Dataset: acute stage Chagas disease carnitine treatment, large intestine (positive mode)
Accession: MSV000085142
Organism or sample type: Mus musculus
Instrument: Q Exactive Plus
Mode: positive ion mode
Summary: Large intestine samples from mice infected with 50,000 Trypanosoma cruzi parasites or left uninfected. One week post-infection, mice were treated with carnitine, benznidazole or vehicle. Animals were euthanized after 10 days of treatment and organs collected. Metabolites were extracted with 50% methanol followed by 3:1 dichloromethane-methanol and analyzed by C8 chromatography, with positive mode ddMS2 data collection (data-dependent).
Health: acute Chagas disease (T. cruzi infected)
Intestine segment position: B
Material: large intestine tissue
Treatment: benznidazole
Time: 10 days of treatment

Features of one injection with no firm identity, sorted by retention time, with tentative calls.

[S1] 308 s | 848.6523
184.0731 100 C5H15NO4P+
86.0968 37 C5H12N+
124.9998 22 C2H6O4P+
95.0858 7 C7H11+
81.0704 7 C6H9+
575.5021 7 C37H67O4+
67.0548 6 C5H7+
146.9817 6
60.0814 5 C3H10N+
185.0767 5
71.0735 5
69.0704 5 C5H9+
71.0860 4 C5H11+
551.5031 4
782.5627 3
98.9845 3
109.1013 3
576.5063 3
93.0702 2
83.0860 2
104.1074 2
79.0548 2
91.0545 2
85.1016 2
97.1017 2
848.6434 2
577.5170 2
87.0999 2
Interpretation: Likely formula C50H90NO7P ([M+H]+, ion C50H91NO7P+). Estimated probability 0.85.

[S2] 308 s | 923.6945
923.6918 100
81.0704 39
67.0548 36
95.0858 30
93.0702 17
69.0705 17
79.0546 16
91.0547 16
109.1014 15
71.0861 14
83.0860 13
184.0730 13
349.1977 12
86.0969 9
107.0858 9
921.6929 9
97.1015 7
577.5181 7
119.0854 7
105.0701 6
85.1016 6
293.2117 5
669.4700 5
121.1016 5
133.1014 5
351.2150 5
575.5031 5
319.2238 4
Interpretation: By mass alone: 133.1014 C10H13+, 121.1016 C9H13+, 119.0854 C9H11+, 109.1014 C8H13+, 107.0858 C8H11+, 105.0701 C8H9+, 97.1015 C7H13+, 95.0858 C7H11+, 93.0702 C7H9+, 91.0547 C7H7+, 86.0969 C5H12N+, 85.1016 C6H13+, 83.0860 C6H11+, 81.0704 C6H9+, 79.0546 C6H7+, 71.0861 C5H11+, 69.0705 C5H9+, 67.0548 C5H7+. Commonly read as 91.0547 (benzyl or tropylium), though other structures fit. No confident formula. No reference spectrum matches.

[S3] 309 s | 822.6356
184.0732 100 C5H15NO4P+
86.0968 35 C5H12N+
124.9998 22 C2H6O4P+
146.9816 6
60.0815 5 C3H10N+
185.0767 5
71.0735 4
98.9844 3
81.0703 3
95.0858 2
67.0548 2
104.1073 2
69.0705 2
71.0860 2
87.1001 2
822.6311 1 precursor
83.0860 1
97.1013 1
Interpretation: Probably PC O-40:5, C48H88NO7P, as [M+H]+. Estimated probability 0.89.

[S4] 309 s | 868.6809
184.0732 100 C5H15NO4P+
86.0968 38 C5H12N+
868.6807 25 precursor
124.9998 23 C2H6O4P+
81.0703 10 C6H9+
67.0548 10 C5H7+
95.0857 8 C7H11+
146.9816 6
185.0767 5
71.0736 5
93.0703 5 C7H9+
69.0704 5 C5H9+
79.0547 4 C6H7+
91.0545 4 C7H7+
98.9844 4
104.1072 4
71.0861 4
109.1015 3
107.0857 3
505.2347 3
811.5510 3
83.0859 3
105.0700 3
85.1012 2
483.2466 2
87.0996 2
121.1007 2
502.3358 2
Interpretation: Likely formula C50H94NO8P ([M+H]+, ion C50H95NO8P+). This scan alone may not settle the call. Estimated probability 0.84.

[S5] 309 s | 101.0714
59.0610 100 C2H7N2+ loss of C2H2O
56.0502 15 C3H6N+ loss of CH3NO
58.0658 10 C3H8N+ loss of HNCO
60.0450 9 C2H6NO+ loss of C2H3N
99.0555 7
82.0656 6
87.0682 6
74.0606 6 C3H8NO+ loss of HCN
101.0713 6 precursor
58.0294 4
55.0549 3
72.0449 3
57.0454 3
99.0920 3
83.0860 2
60.0643 2
74.0969 2
85.0289 2
72.0688 2
72.0813 2
58.0533 1
57.0706 1
83.0244 1
Interpretation: Likely formula C4H8N2O ([M+H]+, ion C4H9N2O+). Estimated probability 0.82.

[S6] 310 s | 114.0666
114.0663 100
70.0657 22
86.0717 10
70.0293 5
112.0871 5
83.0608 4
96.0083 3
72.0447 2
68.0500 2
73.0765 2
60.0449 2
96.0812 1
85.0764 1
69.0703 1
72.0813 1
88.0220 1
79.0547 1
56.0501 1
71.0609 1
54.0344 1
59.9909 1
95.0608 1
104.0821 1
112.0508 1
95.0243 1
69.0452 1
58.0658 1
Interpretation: Ion formula C4H8N3O+; adduct and structure open.

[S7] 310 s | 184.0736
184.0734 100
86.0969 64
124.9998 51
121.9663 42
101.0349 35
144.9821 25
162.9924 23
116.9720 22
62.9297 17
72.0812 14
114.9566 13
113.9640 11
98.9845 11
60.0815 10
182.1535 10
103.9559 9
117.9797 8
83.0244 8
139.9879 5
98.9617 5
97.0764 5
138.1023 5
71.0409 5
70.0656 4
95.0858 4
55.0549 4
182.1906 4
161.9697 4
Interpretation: Ion formula C5H15NO4P+; adduct and structure open. Possibly formed in the source.

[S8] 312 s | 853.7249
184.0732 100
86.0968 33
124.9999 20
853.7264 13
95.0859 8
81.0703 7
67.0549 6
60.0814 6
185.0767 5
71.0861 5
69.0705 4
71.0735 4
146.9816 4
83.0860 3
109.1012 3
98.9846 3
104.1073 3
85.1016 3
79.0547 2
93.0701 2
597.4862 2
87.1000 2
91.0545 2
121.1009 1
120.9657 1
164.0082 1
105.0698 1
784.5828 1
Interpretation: By mass alone: 95.0859 C7H11+, 86.0968 C5H12N+, 81.0703 C6H9+, 67.0549 C5H7+, 60.0814 C3H10N+. No confident formula. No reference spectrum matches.

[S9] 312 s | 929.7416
929.7398 100
67.0548 23 C5H7+
81.0704 21 C6H9+
95.0858 16 C7H11+
353.2290 13
79.0547 10 C6H7+
109.1015 9 C8H13+
69.0705 9 C5H9+
93.0702 9 C7H9+
83.0861 8 C6H11+
71.0861 8 C5H11+
91.0546 6 C7H7+
121.1014 6 C9H13+
107.0857 5 C8H11+
97.1015 5 C7H13+
927.7333 5
647.4836 4
673.4990 4
184.0736 3 C9H12O4+•
105.0702 3 C8H9+
119.0855 3 C9H11+
135.1167 3 C10H15+
85.1016 3 C6H13+
133.1012 2 C10H13+
354.2328 2
123.1171 2 C9H15+
86.0968 2
333.2030 2 C18H30NaO4+
Interpretation: Tentative composition C55H102NaO9+. This ion alone may not settle the call. Estimated probability 0.77.

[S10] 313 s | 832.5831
184.0733 100
86.0969 70 C5H12N+
146.9817 36 C2H5NaO4P+
125.0000 21
649.5157 20
67.0549 12 C5H7+
71.0736 12
81.0704 10 C6H9+
773.5073 10 C43H75NaO8P+ loss of C3H9N
95.0859 10 C7H11+
91.0546 9 C7H7+
832.5829 9 precursor
651.5286 7
650.5116 7
71.0861 7 C5H11+
93.0703 7 C7H9+
79.0548 6 C6H7+
775.5170 5
69.0705 5 C5H9+
105.0703 5 C8H9+
60.0815 5 C3H10N+
185.0769 5
109.1012 4 C8H13+
207.9980 4 C3H8NNaO6P+
85.1016 3
98.9847 3
774.4953 3
120.9661 3
Interpretation: Tentative composition C46H84NNaO8P+. Class: Glycerophospholipids. Estimated probability 0.57.

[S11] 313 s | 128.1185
84.0449 100
82.0657 75 C5H8N+ loss of CH6N2
111.0919 72 C6H11N2+ loss of NH3
70.0657 53 C4H8N+ loss of C2H6N2
84.0812 48 C5H10N+ loss of CH4N2
59.0611 32 C2H7N2+ loss of C4H7N
85.0765 19 C4H9N2+ loss of C2H5N
126.1024 18
87.0557 18
85.0400 17
57.0454 13 C2H5N2+ loss of C4H9N
68.0501 13 C4H6N+ loss of C2H8N2
72.0814 13 C4H10N+ loss of C2H4N2
55.0550 12 C4H7+ loss of C2H7N3
58.0658 12 C3H8N+ loss of C3H6N2
56.0503 11 C3H6N+ loss of C3H8N2
83.0609 11 C4H7N2+ loss of C2H7N
86.0604 11
100.0760 10
128.1182 10 precursor
87.0921 9 C4H11N2+ loss of C2H3N
60.0451 8
81.0451 7
109.0765 7
112.0952 6
70.0292 5
71.0499 5
83.0688 5
Interpretation: Ion formula C6H14N3+; adduct and structure open. Estimated probability 0.99.

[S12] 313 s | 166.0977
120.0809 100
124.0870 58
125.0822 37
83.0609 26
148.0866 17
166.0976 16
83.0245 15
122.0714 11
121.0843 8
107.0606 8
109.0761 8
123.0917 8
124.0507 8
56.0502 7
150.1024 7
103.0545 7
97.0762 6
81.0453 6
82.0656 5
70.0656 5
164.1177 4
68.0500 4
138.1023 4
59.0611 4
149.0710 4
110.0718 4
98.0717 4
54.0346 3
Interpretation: Likely formula C8H11N3O ([M+H]+, ion C8H12N3O+).

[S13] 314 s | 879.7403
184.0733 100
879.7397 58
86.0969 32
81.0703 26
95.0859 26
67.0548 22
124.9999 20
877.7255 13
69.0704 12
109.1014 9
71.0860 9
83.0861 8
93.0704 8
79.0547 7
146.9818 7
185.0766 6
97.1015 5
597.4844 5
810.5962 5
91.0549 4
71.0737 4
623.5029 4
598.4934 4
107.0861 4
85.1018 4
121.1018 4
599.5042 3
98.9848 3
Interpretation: By mass alone: 109.1014 C8H13+, 97.1015 C7H13+, 95.0859 C7H11+, 93.0704 C7H9+, 86.0969 C5H12N+, 83.0861 C6H11+, 81.0703 C6H9+, 79.0547 C6H7+, 71.0860 C5H11+, 69.0704 C5H9+, 67.0548 C5H7+. No confident formula. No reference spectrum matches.

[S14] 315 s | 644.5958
644.5942 100 precursor
264.2679 22 C16H35NNa+
262.2521 11 C16H33NNa+
82.0655 5 C5H8N+
628.6004 3
81.0704 3 C6H9+
67.0549 2 C5H7+
95.0858 2 C7H11+
57.0705 2 C4H9+
79.0548 2 C6H7+
69.0703 1 C5H9+
282.2798 1 C18H36NO+
93.0702 1 C7H9+
71.0862 1 C5H11+
280.2633 1 C18H34NO+
56.0502 1 C3H6N+
55.0548 1 C4H7+
135.1168 1
96.0811 1
91.0545 1
85.1015 1
252.2697 1
121.1012 1
79.8793 1
Interpretation: Tentatively the lipid Cer 40:1;O2 (C40H79NO3, [M+Na]+). Estimated probability 0.57.

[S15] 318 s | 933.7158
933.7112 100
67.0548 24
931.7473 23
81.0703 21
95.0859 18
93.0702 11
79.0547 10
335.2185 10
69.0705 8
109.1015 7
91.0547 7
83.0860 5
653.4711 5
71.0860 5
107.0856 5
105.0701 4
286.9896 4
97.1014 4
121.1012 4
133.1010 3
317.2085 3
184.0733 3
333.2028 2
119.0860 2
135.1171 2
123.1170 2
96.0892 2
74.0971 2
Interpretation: By mass alone: 135.1171 C10H15+, 133.1010 C10H13+, 123.1170 C9H15+, 121.1012 C9H13+, 119.0860 C9H11+, 109.1015 C8H13+, 107.0856 C8H11+, 105.0701 C8H9+, 97.1014 C7H13+, 95.0859 C7H11+, 93.0702 C7H9+, 91.0547 C7H7+, 83.0860 C6H11+, 81.0703 C6H9+, 79.0547 C6H7+, 74.0971 C4H12N+, 71.0860 C5H11+, 69.0705 C5H9+, 67.0548 C5H7+. Commonly read as 91.0547 (benzyl or tropylium), though other structures fit. No confident formula. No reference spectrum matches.

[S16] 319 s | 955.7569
955.7542 100 precursor
81.0704 14 C6H9+
67.0548 14 C5H7+
95.0859 10 C7H11+
353.2285 9 C27H29+
69.0704 9 C5H9+
109.1014 7 C8H13+
93.0701 7 C7H9+
953.7404 7
83.0860 6 C6H11+
79.0547 5 C6H7+
121.1010 4 C9H13+
107.0856 4 C8H11+
91.0546 4 C7H7+
71.0861 4 C5H11+
97.1014 4 C7H13+
673.4977 4
135.1173 2 C10H15+
354.2353 2 C27H30+•
105.0705 2 C8H9+
125.0967 2 C8H13O+
672.4844 1
335.2204 1 C18H32NaO4+
184.0735 1
85.1019 1 C6H13+
99.0811 1 C6H11O+
671.4880 1 C39H68NaO7+
111.1176 1 C8H15+
Interpretation: Tentative composition C57H104NaO9+. This ion alone may not settle the call. Estimated probability 0.77.

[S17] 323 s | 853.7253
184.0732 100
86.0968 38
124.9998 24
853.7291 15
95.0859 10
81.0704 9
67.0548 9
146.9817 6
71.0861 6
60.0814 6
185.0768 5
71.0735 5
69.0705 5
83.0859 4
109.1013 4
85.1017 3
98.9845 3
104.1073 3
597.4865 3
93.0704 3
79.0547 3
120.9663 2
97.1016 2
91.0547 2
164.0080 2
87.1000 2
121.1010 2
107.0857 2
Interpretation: By mass alone: 95.0859 C7H11+, 86.0968 C5H12N+, 81.0704 C6H9+, 71.0861 C5H11+, 67.0548 C5H7+, 60.0814 C3H10N+. No confident formula. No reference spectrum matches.

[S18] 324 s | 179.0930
137.0821 100 C6H9N4+ loss of C2H2O
179.0926 44 precursor
136.0867 36 C7H10N3+ loss of HNCO
95.0607 33 C5H7N2+ loss of C3H4N2O
97.0398 21 C4H5N2O+ loss of C4H6N2
110.0717 21 C5H8N3+ loss of C3H3NO
88.0219 20
56.0138 20 C2H2NO+
160.0752 19 C8H8N4+•
91.0546 19
138.1020 17
119.0493 17
68.0501 14 C4H6N+
109.0762 13 C6H9N2+ loss of C2H2N2O
96.0559 12 C4H6N3+ loss of C4H5NO
122.0716 11 C6H8N3+ loss of C2H3NO
83.0608 11 C4H7N2+ loss of C4H4N2O
97.0764 11 C5H9N2+ loss of C3H2N2O
70.0655 10 C4H8N+
161.0813 10
99.0555 10 C4H7N2O+ loss of C4H4N2
121.0765 10 C7H9N2+ loss of CH2N2O
111.0921 9 C6H11N2+ loss of C2N2O
69.0453 9 C3H5N2+
120.0554 9 C6H6N3+ loss of C2H5NO
137.1073 9
177.1133 8
162.1025 8
Interpretation: Likely formula C8H10N4O ([M+H]+, ion C8H11N4O+). Estimated probability 0.77.

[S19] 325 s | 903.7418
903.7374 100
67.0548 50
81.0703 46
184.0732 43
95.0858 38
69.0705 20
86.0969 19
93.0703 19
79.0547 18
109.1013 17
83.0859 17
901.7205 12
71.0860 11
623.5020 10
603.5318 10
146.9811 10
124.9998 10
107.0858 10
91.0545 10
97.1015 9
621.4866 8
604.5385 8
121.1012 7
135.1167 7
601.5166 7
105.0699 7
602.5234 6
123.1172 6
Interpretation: By mass alone: 135.1167 C10H15+, 123.1172 C9H15+, 121.1012 C9H13+, 109.1013 C8H13+, 107.0858 C8H11+, 105.0699 C8H9+, 97.1015 C7H13+, 95.0858 C7H11+, 93.0703 C7H9+, 91.0545 C7H7+, 86.0969 C5H12N+, 83.0859 C6H11+, 81.0703 C6H9+, 79.0547 C6H7+, 71.0860 C5H11+, 69.0705 C5H9+, 67.0548 C5H7+. Commonly read as 91.0545 (benzyl or tropylium), though other structures fit. No confident formula. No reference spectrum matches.
